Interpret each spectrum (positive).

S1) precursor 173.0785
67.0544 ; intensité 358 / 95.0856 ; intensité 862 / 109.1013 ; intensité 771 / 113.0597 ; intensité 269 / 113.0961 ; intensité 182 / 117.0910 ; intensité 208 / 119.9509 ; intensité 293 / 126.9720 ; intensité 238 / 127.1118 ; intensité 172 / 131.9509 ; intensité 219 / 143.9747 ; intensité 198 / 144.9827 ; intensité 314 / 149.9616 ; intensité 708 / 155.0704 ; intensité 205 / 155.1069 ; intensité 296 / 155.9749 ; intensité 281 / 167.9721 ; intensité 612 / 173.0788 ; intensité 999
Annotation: Best ion formula, uncertain: C6H14NaO4+. This ion alone may not settle the call. Some main peaks are unassigned, so the spectrum may be mixed. Eluted at 2081 s.

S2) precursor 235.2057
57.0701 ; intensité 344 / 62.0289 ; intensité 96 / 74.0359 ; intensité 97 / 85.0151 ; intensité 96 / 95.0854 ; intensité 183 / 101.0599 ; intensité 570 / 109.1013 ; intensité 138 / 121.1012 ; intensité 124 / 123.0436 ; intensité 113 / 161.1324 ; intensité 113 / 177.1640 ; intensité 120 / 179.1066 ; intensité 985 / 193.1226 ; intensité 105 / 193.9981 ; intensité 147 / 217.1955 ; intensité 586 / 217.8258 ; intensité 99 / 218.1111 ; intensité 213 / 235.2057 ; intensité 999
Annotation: Best ion formula, uncertain: C16H27O+. This spectrum alone may not be enough to confirm it. Eluted at 2096 s.

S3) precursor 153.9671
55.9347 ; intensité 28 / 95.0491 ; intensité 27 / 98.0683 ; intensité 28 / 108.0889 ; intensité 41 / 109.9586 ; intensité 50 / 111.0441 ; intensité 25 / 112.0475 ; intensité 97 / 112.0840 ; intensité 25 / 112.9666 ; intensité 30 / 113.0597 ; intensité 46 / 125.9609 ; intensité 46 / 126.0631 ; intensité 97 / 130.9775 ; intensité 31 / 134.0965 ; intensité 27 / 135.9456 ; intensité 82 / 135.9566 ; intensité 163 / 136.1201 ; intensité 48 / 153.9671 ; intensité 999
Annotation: Precursor loses H2O to 135.9566. No confident formula. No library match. Eluted at 2095 s.

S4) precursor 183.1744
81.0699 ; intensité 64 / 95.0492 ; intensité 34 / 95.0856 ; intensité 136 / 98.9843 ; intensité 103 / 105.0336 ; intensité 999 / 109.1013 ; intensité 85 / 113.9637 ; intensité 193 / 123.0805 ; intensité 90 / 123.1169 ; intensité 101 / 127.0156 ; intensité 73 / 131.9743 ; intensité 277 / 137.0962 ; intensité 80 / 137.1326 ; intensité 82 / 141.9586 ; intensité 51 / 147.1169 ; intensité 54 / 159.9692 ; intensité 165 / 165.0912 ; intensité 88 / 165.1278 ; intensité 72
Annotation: Ion C12H23O+, likely [M+H]+ of C12H22O; structure open. Some main peaks are unassigned, so the spectrum may be mixed. Eluted at 2113 s.

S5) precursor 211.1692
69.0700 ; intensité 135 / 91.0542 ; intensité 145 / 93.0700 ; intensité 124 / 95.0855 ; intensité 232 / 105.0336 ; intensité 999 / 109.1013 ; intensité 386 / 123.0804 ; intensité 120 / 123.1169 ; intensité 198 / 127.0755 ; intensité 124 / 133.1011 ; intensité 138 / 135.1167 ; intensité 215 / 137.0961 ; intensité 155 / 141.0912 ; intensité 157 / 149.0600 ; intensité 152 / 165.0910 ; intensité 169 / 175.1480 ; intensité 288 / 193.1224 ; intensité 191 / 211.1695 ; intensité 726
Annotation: Ion formula C13H23O2+; adduct and structure open. Eluted at 2111 s.
Peak formulas, by exact mass: 211.1695 precursor | 175.1480 C13H19+ | 141.0912 C8H13O2+ | 137.0961 C9H13O+ | 135.1167 C10H15+ | 133.1011 C10H13+ | 127.0755 C7H11O2+ | 123.1169 C9H15+ | 123.0804 C8H11O+ | 109.1013 C8H13+ | 95.0855 C7H11+ | 93.0700 C7H9+ | 91.0542 C7H7+ | 69.0700 C5H9+

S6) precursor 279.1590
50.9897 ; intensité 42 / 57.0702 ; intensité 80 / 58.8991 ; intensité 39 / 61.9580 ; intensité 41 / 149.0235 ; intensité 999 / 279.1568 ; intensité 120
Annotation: Ion C16H23O4+, likely [M+H]+ of C16H22O4; structure open. Class: Benzene and substituted derivatives. Eluted at 1734 s.
Structure candidates for C16H22O4 [M+H]+, most likely first: Dibutyl phthalate, CCCCOC(=O)c1ccccc1C(=O)OCCCC: 0.30 | Diisobutyl phthalate, CC(C)COC(=O)c1ccccc1C(=O)OCC(C)C: 0.21 | MEHP, CCCCC(CC)COC(=O)c1ccccc1C(=O)O: 0.06 | Octyl hydrogen phthalate, CCCCCCCCOC(=O)c1ccccc1C(=O)O: 0.05 | not listed: 0.38
Peak formulas, by exact mass: 279.1568 precursor | 149.0235 C8H5O3+ | 57.0702 C4H9+

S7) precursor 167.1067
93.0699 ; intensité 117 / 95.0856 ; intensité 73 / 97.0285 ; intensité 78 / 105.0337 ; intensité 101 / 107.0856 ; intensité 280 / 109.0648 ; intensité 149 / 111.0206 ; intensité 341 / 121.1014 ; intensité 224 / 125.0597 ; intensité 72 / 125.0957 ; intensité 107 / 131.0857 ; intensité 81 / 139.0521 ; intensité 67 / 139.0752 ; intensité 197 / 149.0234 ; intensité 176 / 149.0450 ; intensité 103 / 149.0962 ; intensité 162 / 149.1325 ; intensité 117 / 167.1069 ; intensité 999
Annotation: Ion C10H15O2+, likely [M+H]+ of C10H14O2; structure open. Eluted at 2078 s.
Peak formulas, by exact mass: 167.1069 precursor | 149.0962 C10H13O+ | 139.0752 C8H11O2+ | 131.0857 C10H11+ | 125.0957 C8H13O+ | 125.0597 C7H9O2+ | 121.1014 C9H13+ | 109.0648 C7H9O+ | 107.0856 C8H11+ | 105.0337 C7H5O+ | 97.0285 C5H5O2+ | 95.0856 C7H11+ | 93.0699 C7H9+

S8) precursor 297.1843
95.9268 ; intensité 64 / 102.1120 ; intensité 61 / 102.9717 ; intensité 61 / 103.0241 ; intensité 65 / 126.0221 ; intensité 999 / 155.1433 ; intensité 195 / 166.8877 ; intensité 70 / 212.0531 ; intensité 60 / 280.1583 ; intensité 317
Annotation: Tentatively Tau-C10:0, CCCCCCCCCC(=O)NCCS(=O)(=O)O or a related isomer (C12H25NO4S, [M+NH4]+). Class: Fatty Acyls. Eluted at 2083 s.
Structure candidates for C12H25NO4S [M+NH4]+, most likely first: Tau-C10:0, CCCCCCCCCC(=O)NCCS(=O)(=O)O: 0.43 | not listed: 0.57
Peak formulas, by exact mass: 280.1583 C12H26NO4S+ | 155.1433 C10H19O+ | 126.0221 C2H8NO3S+

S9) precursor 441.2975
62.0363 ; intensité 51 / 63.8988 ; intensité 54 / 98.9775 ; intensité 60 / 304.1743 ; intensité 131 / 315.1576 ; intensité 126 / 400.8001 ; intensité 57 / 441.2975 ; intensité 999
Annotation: Ion formula C26H42NaO4+; adduct and structure open. This ion alone may not settle the call. Eluted at 2030 s.

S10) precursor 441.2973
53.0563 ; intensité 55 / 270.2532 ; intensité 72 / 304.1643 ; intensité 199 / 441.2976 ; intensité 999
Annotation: Tentatively Diisononyl phthalate, CC(C)CCCCCCOC(=O)c1ccccc1C(=O)OCCCCCCC(C)C or a related isomer (C26H42O4, [M+Na]+). Class: Benzene and substituted derivatives. This ion alone may not settle the call. Eluted at 1742 s.
Peak formulas, by exact mass: 441.2976 precursor | 304.1643 C16H25NaO4+•

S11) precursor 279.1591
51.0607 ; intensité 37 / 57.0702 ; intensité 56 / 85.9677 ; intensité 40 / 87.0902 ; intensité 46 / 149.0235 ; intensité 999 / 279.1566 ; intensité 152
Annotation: Ion C16H23O4+, likely [M+H]+ of C16H22O4; structure open. Class: Benzene and substituted derivatives. Eluted at 2027 s.
Structure candidates for C16H22O4 [M+H]+, most likely first: Dibutyl phthalate, CCCCOC(=O)c1ccccc1C(=O)OCCCC: 0.26 | Diisobutyl phthalate, CC(C)COC(=O)c1ccccc1C(=O)OCC(C)C: 0.18 | MEHP, CCCCC(CC)COC(=O)c1ccccc1C(=O)O: 0.05 | Octyl hydrogen phthalate, CCCCCCCCOC(=O)c1ccccc1C(=O)O: 0.04 | not listed: 0.47
Peak formulas, by exact mass: 279.1566 precursor | 149.0235 C8H5O3+ | 57.0702 C4H9+

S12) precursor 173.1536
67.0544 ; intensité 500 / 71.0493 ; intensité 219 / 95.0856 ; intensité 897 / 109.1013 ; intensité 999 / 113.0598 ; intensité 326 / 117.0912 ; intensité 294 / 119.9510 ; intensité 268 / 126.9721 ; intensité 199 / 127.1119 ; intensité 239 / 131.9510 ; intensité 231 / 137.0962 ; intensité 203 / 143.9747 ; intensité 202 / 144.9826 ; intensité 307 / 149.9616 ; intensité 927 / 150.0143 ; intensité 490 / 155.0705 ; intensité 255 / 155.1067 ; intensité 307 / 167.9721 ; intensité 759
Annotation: Ion C10H21O2+, likely [M+H]+ of C10H20O2; structure open. Some main peaks are unassigned, so the spectrum may be mixed. Eluted at 2104 s.

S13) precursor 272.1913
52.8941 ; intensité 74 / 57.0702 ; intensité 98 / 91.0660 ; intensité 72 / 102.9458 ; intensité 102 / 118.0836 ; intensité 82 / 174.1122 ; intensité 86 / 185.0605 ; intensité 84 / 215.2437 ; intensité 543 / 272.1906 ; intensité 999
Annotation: Low-mass fragments fit 57.0702 C4H9+. No confident formula. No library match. Eluted at 1818 s.

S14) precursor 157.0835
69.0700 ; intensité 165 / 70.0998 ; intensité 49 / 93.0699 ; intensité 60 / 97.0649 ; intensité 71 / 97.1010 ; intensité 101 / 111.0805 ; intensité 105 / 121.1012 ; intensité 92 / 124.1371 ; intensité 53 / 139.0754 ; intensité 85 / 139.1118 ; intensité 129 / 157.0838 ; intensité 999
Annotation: Ion C6H14NaO3+, likely [M+Na]+ of C6H14O3; structure open. Eluted at 1739 s.

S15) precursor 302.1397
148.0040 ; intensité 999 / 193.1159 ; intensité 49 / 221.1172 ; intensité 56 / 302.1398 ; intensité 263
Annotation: Tentatively Tau-C10:0, CCCCCCCCCC(=O)NCCS(=O)(=O)O or a related isomer (C12H25NO4S, [M+Na]+). Class: Fatty Acyls. This ion alone may not settle the call. Eluted at 2080 s.

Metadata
Listed for the study as a whole: Synechococcus, environmental samples
Mass spectrometer: Q Exactive HF
Preparation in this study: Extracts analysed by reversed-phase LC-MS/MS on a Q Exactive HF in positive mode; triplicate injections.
Sample metadata: method: positive mode LC-MS/MS, Q Exactive HF
Title: DOM Interlab-LCMS 2021 - Lab24
Keywords: InterLab Study, DOM
